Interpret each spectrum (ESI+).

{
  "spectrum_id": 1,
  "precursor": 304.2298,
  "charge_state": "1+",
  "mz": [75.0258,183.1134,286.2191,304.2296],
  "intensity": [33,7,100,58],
  "label": ["C3H7S+","","C16H32NOS+","C16H34NO2S+ (precursor)"]
}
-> Best ion formula, uncertain: C16H34NO2S+. Estimated probability 0.83. Eluted at 847 s.
Ranked candidates for C16H33NO2S [M+H]+: 4-[[methyl(9-sulfanylnonyl)amino]methyl]oxan-4-ol, CN(CCCCCCCCCS)CC1(O)CCOCC1: 24% | something else: 76%

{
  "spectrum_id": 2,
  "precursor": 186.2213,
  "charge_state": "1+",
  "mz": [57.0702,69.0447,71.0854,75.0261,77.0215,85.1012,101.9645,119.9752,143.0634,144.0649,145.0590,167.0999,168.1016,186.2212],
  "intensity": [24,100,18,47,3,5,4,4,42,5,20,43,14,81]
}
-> Best ion formula, uncertain: C12H28N+. A better scan would help confirm this. Some main peaks are unassigned, so the spectrum may be mixed. Eluted at 847 s.

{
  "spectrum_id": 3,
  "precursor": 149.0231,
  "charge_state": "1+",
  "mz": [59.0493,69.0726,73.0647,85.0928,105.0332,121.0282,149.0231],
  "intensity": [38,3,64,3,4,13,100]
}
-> The ion is C8H5O3+. Eluted at 843 s.

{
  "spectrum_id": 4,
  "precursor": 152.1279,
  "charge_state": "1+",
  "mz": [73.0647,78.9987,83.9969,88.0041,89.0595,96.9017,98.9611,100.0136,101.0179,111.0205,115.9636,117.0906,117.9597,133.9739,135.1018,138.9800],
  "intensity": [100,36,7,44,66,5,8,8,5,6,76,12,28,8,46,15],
  "label": ["C4H9O+","","","","C4H9O2+","","","","","","","C6H13O2+","","","C6H15O3+",""]
}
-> Tentatively 2-(2-Ethoxyethoxy)ethanol, CCOCCOCCO (C6H14O3, [M+NH4]+). Likely class: Organooxygen compounds. Estimated probability 0.66. Eluted at 844 s.
Ranked candidates for C6H14O3 [M+NH4]+: 2-(2-Ethoxyethoxy)ethanol, CCOCCOCCO: 66% | something else: 34%

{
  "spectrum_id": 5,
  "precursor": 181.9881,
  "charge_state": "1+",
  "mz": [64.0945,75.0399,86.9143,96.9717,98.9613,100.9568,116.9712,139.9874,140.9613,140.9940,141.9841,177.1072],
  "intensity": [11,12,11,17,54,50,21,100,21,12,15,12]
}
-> Likely inorganic or metal-containing ion. Estimated probability 0.80. Eluted at 849 s.

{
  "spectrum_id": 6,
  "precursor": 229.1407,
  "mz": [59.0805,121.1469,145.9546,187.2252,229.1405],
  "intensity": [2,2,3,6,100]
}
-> Likely inorganic or metal-containing ion. A better scan would help confirm this. Estimated probability 0.78. Eluted at 844 s.

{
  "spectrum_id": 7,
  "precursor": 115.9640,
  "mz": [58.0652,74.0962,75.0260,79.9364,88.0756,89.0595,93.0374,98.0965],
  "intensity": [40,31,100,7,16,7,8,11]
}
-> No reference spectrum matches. No formula scored well. Eluted at 847 s.

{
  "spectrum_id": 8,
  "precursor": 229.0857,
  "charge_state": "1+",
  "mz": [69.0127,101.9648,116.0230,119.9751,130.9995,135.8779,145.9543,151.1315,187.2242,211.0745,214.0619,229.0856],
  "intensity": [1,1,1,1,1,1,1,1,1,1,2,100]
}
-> C14H13O3+; most likely C14H12O3 as [M+H]+. No structure assigned. Eluted at 845 s.

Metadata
The study covers: Aspergillaceae sp., Meruliaceae sp.
Instrument: Q Exactive Plus
Study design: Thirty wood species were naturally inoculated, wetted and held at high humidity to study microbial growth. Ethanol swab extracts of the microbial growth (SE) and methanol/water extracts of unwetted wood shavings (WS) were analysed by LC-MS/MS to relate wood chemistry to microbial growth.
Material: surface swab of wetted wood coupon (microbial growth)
Method: reverse phase LC-MS/MS, Q Exactive Plus
Extract: ethanol swab extract
Data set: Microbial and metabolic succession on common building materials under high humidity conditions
